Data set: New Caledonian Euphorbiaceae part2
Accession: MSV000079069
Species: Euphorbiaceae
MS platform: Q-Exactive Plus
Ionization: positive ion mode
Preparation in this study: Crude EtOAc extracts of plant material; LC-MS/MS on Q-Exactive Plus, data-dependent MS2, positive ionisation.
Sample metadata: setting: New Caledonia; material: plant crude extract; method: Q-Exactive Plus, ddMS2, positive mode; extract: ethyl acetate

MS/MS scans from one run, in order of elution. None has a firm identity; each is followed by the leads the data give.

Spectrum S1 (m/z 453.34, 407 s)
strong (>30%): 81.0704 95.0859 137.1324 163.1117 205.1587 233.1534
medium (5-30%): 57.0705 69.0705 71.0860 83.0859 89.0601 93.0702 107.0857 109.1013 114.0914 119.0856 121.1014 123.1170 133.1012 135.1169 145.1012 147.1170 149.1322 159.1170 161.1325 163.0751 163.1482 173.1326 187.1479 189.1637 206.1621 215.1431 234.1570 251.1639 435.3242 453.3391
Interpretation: Low-mass fragments fit 173.1326 C13H17+, 163.1482 C12H19+, 161.1325 C12H17+, 159.1170 C12H15+, 149.1322 C11H17+, 147.1170 C11H15+, 145.1012 C11H13+, 137.1324 C10H17+, 123.1170 C9H15+, 119.0856 C9H11+, 114.0914 C6H12NO+, 109.1013 C8H13+, 107.0857 C8H11+, 95.0859 C7H11+, 93.0702 C7H9+, 89.0601 C4H9O2+, 83.0859 C6H11+, 81.0704 C6H9+, 71.0860 C5H11+, 69.0705 C5H9+, 57.0705 C4H9+.

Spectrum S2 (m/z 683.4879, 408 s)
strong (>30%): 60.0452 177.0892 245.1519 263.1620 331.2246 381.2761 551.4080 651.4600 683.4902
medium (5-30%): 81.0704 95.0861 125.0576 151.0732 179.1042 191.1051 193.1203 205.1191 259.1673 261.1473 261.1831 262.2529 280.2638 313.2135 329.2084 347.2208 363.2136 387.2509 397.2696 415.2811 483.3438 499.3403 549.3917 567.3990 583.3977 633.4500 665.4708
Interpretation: Low-mass fragments fit 95.0861 C7H11+, 81.0704 C6H9+, 60.0452 C2H6NO+.

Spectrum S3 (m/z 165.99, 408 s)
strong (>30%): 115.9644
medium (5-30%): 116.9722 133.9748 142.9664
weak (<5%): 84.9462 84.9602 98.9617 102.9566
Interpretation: Likely inorganic or metal-containing ion. Estimated probability 0.80.
